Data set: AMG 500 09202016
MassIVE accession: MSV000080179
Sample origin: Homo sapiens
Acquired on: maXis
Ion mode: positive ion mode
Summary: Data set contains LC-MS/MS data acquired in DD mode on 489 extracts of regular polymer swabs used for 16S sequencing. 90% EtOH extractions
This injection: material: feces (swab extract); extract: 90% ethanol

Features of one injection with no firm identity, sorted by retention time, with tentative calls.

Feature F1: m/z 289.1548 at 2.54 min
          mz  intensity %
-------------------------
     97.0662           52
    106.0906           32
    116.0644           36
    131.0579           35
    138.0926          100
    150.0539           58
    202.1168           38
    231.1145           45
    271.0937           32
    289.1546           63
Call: Ion formula probably C16H21N2O3+. This ion alone may not settle the call.

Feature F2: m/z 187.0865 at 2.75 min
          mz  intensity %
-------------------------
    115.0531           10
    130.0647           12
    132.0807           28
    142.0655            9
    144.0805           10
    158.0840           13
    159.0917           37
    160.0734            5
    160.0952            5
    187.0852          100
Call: Losses from the precursor: CO to 159.0917, HNCO to 144.0805, CH3NO to 142.0655. C11H11N2O+; most likely C11H10N2O as [M+H]+. No structure assigned. Class: Indoles and derivatives.

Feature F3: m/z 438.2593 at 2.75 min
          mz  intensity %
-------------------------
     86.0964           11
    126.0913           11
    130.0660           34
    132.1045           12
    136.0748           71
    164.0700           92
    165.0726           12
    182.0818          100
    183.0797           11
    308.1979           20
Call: Ion formula probably C22H36N3O6+.

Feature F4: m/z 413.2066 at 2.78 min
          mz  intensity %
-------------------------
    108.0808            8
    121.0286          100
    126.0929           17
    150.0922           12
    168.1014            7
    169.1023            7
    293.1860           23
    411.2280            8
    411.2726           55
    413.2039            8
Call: C23H29N2O5+; most likely C23H28N2O5 as [M+H]+. No structure assigned.

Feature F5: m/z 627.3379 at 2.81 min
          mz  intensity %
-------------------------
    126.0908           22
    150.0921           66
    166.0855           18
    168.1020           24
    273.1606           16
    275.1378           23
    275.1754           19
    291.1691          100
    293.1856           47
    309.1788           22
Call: C33H47N4O8+; most likely C33H46N4O8 as [M+H]+. No structure assigned. Class: Tetrapyrroles and derivatives.

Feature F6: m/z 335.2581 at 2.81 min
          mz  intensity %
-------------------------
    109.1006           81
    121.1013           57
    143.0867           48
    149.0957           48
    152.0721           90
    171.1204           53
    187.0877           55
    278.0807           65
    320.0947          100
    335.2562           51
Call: Ion formula probably C21H35O3+. Much of the strong signal is not assigned to this ion.

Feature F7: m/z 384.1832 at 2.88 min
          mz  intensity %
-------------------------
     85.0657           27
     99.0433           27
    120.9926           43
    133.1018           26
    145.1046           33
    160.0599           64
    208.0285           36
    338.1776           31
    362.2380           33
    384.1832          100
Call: Losses from the precursor: CH2O2 to 338.1776.

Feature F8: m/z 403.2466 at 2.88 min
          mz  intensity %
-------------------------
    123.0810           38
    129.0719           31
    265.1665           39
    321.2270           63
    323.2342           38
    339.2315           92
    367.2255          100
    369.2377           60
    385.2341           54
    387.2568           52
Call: Losses from the precursor: 2 H2O to 367.2255, CH2O2 + H2O to 339.2315. Ion formula probably C24H35O5+. Much of the strong signal is not assigned to this ion.

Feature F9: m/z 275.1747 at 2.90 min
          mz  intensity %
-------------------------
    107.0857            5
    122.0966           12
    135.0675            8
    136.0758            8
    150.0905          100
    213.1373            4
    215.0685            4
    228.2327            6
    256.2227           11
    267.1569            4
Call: C16H23N2O2+; most likely C16H22N2O2 as [M+H]+. No structure assigned.

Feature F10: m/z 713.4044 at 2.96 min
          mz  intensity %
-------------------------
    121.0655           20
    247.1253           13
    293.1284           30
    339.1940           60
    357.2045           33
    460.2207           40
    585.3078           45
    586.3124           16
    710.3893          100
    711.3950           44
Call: Ion formula probably C44H57O8+. This ion alone may not settle the call.

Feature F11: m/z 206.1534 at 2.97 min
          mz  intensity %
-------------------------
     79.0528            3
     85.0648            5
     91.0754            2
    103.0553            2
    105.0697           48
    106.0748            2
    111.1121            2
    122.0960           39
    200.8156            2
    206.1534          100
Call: Ion formula probably C13H20NO+. This spectrum alone may not be enough to confirm it.
Ranked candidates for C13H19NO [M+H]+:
N-(2-phenylethyl)pentanamide, CCCCC(=O)NCCc1ccccc1: 0.14
3-methyl-n-(2-phenylethyl)butanamide, CC(C)CC(=O)NCCc1ccccc1: 0.13
something else: 0.73

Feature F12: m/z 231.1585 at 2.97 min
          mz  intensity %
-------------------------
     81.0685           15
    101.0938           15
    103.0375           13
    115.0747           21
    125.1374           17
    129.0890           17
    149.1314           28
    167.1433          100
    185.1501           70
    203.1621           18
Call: Losses from the precursor: CH2O2 + H2O to 167.1433. C12H23O4+; most likely C12H22O4 as [M+H]+. No structure assigned.

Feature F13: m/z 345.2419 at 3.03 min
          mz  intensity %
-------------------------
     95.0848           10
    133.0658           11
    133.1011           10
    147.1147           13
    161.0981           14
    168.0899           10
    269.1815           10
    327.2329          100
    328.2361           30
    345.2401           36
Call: Ion formula C22H33O3+; adduct and structure open.

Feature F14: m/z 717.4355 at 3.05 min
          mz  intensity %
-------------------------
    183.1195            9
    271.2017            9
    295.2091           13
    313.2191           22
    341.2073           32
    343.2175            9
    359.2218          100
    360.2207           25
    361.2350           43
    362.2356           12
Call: Possibly a dimer of the ion at 359.2218.

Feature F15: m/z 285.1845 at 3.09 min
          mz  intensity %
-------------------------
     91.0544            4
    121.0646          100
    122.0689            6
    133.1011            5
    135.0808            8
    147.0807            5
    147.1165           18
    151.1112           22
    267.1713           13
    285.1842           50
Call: [M+H]+ of C19H24O2, probably Androsta-1,4-Dien-3,17-Dione, CC12C=CC(=O)C=C1CCC1C2CCC2(C)C(=O)CCC12. Class: Steroids and steroid derivatives.
Ranked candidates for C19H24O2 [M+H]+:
Androsta-1,4-Dien-3,17-Dione, CC12C=CC(=O)C=C1CCC1C2CCC2(C)C(=O)CCC12: 0.76
CC12CCC3C(CCC4=CC(=O)C=CC43C)C1CC(=O)C2: 0.10
something else: 0.14

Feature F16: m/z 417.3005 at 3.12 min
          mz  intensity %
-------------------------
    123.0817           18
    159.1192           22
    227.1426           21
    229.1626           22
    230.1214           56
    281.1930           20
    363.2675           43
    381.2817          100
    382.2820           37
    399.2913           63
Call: Ion formula probably C26H41O4+. Much of the strong signal is not assigned to this ion.

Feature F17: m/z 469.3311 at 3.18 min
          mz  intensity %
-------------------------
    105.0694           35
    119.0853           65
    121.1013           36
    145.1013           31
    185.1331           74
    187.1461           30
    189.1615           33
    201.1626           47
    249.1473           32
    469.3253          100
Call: Low-mass fragments fit 145.1013 C11H13+, 121.1013 C9H13+, 119.0853 C9H11+, 105.0694 C8H9+.

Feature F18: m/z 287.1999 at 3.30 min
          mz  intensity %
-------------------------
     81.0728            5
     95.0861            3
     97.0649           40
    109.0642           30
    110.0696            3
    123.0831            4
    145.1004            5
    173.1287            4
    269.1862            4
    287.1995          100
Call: Tentatively 4-Androstene-3,17-dione, CC12CCC3C(CCC4=CC(=O)CCC43C)C1CCC2=O (C19H26O2, [M+H]+). Class: Steroids and steroid derivatives.
Ranked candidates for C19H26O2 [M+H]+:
4-Androstene-3,17-dione, CC12CCC3C(CCC4=CC(=O)CCC43C)C1CCC2=O: 0.59
CC1C(=O)CCC2C1CC1C2CCC2=CC(=O)CCC21C: 0.04
something else: 0.37

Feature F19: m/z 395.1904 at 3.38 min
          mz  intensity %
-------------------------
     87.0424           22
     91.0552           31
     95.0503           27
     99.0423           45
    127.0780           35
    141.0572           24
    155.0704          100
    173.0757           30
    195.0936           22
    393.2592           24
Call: Low-mass fragments fit 155.0704 C8H11O3+.

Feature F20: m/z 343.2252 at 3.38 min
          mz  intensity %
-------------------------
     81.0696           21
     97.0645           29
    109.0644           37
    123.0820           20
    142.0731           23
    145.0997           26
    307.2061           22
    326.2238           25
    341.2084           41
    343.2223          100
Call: Low-mass fragments fit 109.0644 C7H9O+, 97.0645 C6H9O+, 81.0696 C6H9+.

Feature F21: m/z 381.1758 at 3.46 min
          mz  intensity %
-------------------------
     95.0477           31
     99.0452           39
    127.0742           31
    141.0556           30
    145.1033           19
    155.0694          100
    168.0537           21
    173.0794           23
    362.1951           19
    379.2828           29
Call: Unassigned.

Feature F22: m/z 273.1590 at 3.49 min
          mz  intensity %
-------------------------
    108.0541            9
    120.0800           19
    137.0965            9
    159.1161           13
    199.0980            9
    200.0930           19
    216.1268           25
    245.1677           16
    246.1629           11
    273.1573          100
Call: Low-mass fragments fit 159.1161 C12H15+, 137.0965 C9H13O+, 120.0800 C8H10N+.

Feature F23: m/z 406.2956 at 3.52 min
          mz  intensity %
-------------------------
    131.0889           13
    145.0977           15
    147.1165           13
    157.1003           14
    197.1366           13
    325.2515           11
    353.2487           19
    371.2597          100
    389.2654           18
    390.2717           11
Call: C24H40NO4+; most likely C24H36O4 as [M+NH4]+. No structure assigned.

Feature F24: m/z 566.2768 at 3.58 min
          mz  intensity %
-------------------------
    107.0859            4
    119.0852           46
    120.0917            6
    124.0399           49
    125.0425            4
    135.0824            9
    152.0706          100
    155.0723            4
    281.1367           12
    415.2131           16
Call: Low-mass fragments fit 152.0706 C8H10NO2+, 119.0852 C9H11+.

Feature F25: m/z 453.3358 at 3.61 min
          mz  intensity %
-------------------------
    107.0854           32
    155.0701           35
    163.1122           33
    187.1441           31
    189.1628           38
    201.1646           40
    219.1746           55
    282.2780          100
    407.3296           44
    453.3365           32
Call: Losses from the precursor: CH2O2 to 407.3296. Ion formula C30H45O3+; adduct and structure open.

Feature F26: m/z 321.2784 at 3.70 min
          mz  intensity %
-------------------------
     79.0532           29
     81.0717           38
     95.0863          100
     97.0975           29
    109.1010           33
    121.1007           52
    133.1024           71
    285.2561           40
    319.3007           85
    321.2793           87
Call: Losses from the precursor: 2 H2O to 285.2561. Tentatively pregnanediol, CC(O)C1CCC2C3CCC4CC(O)CCC4(C)C3CCC12C (C21H36O2, [M+H]+).

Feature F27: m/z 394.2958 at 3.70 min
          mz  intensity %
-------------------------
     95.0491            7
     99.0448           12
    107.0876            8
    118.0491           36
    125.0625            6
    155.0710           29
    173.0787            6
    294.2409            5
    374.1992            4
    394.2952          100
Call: Low-mass fragments fit 118.0491 C4H8NO3+, 95.0491 C6H7O+.

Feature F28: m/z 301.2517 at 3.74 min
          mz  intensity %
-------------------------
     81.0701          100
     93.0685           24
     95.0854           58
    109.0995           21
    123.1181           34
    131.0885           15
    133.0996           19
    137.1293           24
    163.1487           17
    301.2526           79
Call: Ion formula C21H33O+; adduct and structure open.

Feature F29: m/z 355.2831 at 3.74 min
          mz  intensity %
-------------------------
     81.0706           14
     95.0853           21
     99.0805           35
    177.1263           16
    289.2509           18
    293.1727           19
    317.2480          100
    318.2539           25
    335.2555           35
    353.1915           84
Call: Ion formula probably C21H39O4+.

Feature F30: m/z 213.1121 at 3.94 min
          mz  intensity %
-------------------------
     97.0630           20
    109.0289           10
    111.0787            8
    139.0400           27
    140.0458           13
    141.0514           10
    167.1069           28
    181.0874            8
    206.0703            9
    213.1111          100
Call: Losses from the precursor: CH2O2 to 167.1069. Ion formula probably C11H17O4+.

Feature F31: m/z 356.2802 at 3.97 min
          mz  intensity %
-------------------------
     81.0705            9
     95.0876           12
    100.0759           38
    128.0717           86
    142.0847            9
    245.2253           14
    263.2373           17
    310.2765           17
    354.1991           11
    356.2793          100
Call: Ion formula probably C20H38NO4+. A better scan would help confirm this.

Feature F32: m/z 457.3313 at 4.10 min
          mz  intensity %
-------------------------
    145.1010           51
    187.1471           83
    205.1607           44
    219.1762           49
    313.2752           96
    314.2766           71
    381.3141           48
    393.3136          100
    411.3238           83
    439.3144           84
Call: Ion formula C29H45O4+; adduct and structure open.

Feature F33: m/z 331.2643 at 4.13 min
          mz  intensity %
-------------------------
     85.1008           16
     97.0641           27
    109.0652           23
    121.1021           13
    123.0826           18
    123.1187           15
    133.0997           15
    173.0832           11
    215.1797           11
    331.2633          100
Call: Low-mass fragments fit 109.0652 C7H9O+, 85.1008 C6H13+.

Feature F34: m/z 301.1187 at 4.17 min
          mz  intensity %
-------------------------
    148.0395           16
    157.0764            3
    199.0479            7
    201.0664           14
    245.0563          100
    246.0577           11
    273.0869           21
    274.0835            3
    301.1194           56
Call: Losses from the precursor: C2H4 to 273.0869, C4H8 to 245.0563. Ion formula probably C16H17N2O4+.
Ranked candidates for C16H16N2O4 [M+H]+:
CCOC(=O)c1ccnc(-c2cc(C(=O)OCC)ccn2)c1: 0.31
CCOC(=O)c1ccc(-c2ccc(C(=O)OCC)cn2)nc1: 0.23
something else: 0.46
